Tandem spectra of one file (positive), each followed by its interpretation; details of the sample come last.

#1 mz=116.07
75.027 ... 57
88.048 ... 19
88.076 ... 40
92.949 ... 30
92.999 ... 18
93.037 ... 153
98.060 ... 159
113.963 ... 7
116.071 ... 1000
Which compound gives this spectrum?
Low-mass fragments fit 98.060 C5H8NO+, 88.076 C4H10NO+. tR 0.8 min.

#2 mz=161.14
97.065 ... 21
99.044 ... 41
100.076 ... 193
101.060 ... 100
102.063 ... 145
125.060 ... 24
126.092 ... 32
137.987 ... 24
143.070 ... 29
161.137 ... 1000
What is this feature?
Low-mass fragments fit 100.076 C5H10NO+. tR 0.8 min.

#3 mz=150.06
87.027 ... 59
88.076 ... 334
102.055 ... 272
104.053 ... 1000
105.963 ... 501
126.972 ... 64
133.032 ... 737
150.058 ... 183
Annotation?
Low-mass fragments fit 102.055 C4H8NO2+, 88.076 C4H10NO+. tR 0.8 min.

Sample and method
Source: Homo sapiens
MS platform: Q Exactive
Method: Q Exactive
Material: feces
Dataset: AMG SeedGrant
MassIVE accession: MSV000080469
